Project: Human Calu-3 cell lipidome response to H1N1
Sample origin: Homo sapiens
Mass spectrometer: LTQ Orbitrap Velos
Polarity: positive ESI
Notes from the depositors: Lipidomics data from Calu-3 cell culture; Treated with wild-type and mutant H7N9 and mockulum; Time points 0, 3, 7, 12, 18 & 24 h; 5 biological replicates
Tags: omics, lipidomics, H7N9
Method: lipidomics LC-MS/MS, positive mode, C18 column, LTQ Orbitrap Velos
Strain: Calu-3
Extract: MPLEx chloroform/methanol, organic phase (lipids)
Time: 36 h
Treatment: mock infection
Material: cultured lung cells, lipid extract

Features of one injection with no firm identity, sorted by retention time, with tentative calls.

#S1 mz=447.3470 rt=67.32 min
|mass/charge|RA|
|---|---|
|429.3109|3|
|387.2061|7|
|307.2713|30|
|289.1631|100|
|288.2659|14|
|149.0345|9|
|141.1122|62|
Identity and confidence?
Best ion formula, uncertain: C28H47O4+. This scan alone may not settle the call. Some main peaks are unassigned, so the spectrum may be mixed.

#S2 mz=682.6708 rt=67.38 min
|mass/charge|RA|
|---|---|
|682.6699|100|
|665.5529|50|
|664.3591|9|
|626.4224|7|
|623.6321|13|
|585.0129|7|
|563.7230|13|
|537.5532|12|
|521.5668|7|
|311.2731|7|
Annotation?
Best ion formula, uncertain: C43H88NO4+. This scan alone may not settle the call.

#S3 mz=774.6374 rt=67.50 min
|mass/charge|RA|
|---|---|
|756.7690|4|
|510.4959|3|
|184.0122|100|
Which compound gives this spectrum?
Best ion formula, uncertain: C44H89NO7P+. This scan alone may not settle the call. (p = 0.82)

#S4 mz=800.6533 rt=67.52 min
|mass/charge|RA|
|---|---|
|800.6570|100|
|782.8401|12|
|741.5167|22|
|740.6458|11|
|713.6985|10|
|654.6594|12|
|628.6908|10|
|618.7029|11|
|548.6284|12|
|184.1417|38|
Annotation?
Best ion formula, uncertain: C46H91NO7P+. This scan alone may not settle the call.

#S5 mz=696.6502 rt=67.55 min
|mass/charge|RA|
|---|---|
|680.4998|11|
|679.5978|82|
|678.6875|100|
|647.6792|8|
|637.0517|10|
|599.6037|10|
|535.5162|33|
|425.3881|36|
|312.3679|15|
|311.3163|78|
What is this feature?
Best ion formula, uncertain: C43H86NO5+.

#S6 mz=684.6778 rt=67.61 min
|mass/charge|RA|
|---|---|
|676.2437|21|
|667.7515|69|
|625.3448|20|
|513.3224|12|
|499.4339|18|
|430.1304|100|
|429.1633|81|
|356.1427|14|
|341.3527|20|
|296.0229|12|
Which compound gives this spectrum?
Reads as siloxane background ion. This scan alone may not settle the call. (p = 0.93)

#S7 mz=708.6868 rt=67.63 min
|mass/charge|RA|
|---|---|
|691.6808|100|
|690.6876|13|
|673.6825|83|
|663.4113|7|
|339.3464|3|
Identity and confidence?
A weak lead: Cer 45:1;O3, C45H89NO4, [M+H]+. (p = 0.59)

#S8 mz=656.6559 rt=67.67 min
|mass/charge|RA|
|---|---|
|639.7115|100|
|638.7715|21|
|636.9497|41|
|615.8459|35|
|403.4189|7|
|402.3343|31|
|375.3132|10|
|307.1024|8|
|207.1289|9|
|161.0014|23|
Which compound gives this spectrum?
Best ion formula, uncertain: C41H86NO4+. This scan alone may not settle the call.

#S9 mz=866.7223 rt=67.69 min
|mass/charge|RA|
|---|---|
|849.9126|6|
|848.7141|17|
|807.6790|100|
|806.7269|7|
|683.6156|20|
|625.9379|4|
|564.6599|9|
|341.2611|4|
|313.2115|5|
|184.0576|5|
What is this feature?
Best ion formula, uncertain: C55H96NO6+.

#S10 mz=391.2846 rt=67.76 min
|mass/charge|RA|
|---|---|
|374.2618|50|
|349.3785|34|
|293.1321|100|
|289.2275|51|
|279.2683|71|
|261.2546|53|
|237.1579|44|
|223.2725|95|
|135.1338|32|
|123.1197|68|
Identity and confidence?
Best ion formula, uncertain: C24H39O4+. This scan alone may not settle the call. Some main peaks are unassigned, so the spectrum may be mixed.

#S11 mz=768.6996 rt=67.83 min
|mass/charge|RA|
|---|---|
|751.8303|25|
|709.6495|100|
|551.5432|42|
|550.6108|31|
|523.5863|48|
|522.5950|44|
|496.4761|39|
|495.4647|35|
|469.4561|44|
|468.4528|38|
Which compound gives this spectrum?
The ion is C47H92NO6+. The selected precursor is its M+2 isotope peak.

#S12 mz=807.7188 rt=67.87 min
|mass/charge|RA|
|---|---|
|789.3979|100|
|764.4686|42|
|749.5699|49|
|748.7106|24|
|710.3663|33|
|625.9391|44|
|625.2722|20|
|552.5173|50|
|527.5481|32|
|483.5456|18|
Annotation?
Best ion formula, uncertain: C49H95N2O6+. Another ion of the same compound would help confirm this.

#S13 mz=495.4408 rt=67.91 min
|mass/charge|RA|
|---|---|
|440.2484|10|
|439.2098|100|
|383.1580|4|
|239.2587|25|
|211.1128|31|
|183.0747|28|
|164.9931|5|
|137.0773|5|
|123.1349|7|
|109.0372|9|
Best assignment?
The ion is C31H59O4+. This scan alone may not settle the call.

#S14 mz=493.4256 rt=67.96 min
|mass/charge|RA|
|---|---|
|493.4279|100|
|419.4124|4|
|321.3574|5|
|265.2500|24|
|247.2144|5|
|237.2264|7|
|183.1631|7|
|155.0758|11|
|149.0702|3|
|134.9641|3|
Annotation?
Best ion formula, uncertain: C31H57O4+. This scan alone may not settle the call.

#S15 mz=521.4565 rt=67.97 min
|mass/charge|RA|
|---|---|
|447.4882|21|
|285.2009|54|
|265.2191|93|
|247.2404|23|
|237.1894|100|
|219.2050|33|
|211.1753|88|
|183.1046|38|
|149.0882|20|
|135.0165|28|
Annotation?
The ion is C33H61O4+. This scan alone may not settle the call.

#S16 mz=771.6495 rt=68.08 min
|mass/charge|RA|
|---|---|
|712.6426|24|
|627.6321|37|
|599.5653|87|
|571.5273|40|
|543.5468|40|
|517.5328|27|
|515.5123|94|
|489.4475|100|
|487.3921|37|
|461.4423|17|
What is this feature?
The ion is C47H88NaO6+. This scan alone may not settle the call.

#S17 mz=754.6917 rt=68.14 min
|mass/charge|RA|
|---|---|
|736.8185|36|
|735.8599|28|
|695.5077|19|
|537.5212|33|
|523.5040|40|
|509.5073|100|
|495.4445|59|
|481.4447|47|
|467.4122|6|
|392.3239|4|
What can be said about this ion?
Best ion formula, uncertain: C46H92NO6+.

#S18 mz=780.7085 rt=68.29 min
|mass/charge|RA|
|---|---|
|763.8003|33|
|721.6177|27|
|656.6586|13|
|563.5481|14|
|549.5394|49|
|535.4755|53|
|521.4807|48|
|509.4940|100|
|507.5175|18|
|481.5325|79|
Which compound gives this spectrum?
Best ion formula, uncertain: C48H94NO6+.

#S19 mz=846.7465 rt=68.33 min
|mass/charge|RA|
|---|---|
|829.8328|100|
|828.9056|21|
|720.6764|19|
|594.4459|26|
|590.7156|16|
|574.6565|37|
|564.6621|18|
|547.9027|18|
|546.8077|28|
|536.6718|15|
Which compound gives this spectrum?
Best ion formula, uncertain: C53H98NO6+. The selected precursor is its M+2 isotope peak.

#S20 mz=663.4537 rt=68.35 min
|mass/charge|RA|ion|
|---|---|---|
|551.3277|16|C34H48O4P+|
|495.2652|100|C30H40O4P+|
|439.2027|55|C26H32O4P+|
|383.1405|11|C22H24O4P+|
What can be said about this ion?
[M+H]+ of C42H63O4P; probably Tris(2,4-di-tert-butylphenyl)phosphate, CC(C)(C)c1ccc(OP(=O)(Oc2ccc(C(C)(C)C)cc2C(C)(C)C)Oc2ccc(C(C)(C)C)cc2C(C)(C)C)c(C(C)(C)C)c1 or a near isomer. Class: Organic phosphoric acids and derivatives. (p = 0.83).
Structure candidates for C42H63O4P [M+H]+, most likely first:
  43% Tris(2,4-di-tert-butylphenyl)phosphate, CC(C)(C)c1ccc(OP(=O)(Oc2ccc(C(C)(C)C)cc2C(C)(C)C)Oc2ccc(C(C)(C)C)cc2C(C)(C)C)c(C(C)(C)C)c1
  3% tris(3,5-ditert-butylphenyl) phosphate, CC(C)(C)c1cc(OP(=O)(Oc2cc(C(C)(C)C)cc(C(C)(C)C)c2)Oc2cc(C(C)(C)C)cc(C(C)(C)C)c2)cc(C(C)(C)C)c1
  54% something else

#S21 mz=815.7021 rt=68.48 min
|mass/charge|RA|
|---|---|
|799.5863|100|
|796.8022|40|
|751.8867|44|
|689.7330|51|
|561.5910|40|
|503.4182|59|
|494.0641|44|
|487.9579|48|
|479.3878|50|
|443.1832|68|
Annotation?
Best ion formula, uncertain: C47H96N2O6P+.

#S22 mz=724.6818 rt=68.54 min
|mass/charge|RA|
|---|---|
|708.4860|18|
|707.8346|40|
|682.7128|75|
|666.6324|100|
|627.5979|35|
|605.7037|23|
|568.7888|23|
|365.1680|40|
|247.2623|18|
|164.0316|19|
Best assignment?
Best ion formula, uncertain: C45H90NO5+.

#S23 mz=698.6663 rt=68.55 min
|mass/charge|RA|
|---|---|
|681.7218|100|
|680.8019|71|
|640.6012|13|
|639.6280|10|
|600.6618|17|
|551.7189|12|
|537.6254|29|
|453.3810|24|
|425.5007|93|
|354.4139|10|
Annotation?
Best ion formula, uncertain: C43H88NO5+.

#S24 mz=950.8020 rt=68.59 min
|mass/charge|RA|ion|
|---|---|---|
|603.5350|45|C39H71O4+|
|493.3883|63|C30H53O5+|
|339.2884|25|C21H39O3+|
|265.2524|28|C18H33O+|
|155.1065|30|C9H15O2+|
|135.1168|16|C10H15+|
|121.1010|25|C9H13+|
|109.1012|100|C8H13+|
|97.1013|22|C7H13+|
|95.0856|38|C7H11+|
What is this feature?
Best ion formula, uncertain: C57H108NO9+.

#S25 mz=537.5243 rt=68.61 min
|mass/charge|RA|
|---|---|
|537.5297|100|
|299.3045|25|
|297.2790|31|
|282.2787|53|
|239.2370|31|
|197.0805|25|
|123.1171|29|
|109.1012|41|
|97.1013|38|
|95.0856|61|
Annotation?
Low-mass fragments fit 123.1171 C9H15+, 109.1012 C8H13+, 97.1013 C7H13+, 95.0856 C7H11+.

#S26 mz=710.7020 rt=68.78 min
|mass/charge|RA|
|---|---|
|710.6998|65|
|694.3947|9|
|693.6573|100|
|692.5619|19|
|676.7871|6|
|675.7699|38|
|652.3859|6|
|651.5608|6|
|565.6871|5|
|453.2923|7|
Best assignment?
Best ion formula, uncertain: C45H92NO4+. This scan alone may not settle the call.

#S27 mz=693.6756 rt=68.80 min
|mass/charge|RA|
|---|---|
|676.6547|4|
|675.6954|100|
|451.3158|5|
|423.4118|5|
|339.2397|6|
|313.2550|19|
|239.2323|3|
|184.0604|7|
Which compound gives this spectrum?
Best ion formula, uncertain: C45H89O4+. This scan alone may not settle the call. Some main peaks are unassigned, so the spectrum may be mixed.

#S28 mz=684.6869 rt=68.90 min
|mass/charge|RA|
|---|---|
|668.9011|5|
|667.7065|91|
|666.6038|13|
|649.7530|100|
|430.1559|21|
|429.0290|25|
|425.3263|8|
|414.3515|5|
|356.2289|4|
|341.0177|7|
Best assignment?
Reads as siloxane background ion. This scan alone may not settle the call. (p = 0.93)

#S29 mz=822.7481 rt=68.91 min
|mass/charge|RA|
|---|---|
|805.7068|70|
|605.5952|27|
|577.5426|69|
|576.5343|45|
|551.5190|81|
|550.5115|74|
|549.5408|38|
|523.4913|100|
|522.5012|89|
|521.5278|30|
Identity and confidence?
Best ion formula, uncertain: C51H98NO6+. The selected precursor is its M+2 isotope peak.

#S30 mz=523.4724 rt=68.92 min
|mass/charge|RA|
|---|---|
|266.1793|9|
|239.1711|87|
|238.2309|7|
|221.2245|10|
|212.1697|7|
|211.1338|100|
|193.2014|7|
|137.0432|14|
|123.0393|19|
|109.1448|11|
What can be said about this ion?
The ion is C33H63O4+. This scan alone may not settle the call.

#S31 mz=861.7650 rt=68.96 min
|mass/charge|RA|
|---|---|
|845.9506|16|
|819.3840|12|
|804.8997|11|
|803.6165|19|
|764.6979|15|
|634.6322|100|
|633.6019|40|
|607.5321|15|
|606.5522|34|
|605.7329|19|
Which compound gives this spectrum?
Best ion formula, uncertain: C53H101N2O6+. Another ion of the same compound would help confirm this.

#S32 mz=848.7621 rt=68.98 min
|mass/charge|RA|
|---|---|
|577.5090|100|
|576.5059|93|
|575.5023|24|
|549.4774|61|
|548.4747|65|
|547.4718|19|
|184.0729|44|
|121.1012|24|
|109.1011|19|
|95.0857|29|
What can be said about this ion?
Low-mass fragments fit 121.1012 C9H13+, 109.1011 C8H13+, 95.0857 C7H11+.

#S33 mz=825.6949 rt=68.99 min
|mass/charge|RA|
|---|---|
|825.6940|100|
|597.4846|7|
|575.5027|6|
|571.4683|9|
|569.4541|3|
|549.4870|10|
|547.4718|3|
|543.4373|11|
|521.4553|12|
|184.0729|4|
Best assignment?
No annotation.

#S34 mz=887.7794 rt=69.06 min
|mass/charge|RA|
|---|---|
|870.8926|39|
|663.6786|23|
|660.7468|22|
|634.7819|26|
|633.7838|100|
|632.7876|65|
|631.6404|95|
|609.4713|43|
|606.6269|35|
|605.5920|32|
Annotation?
Best ion formula, uncertain: C55H103N2O6+. Another ion of the same compound would help confirm this.
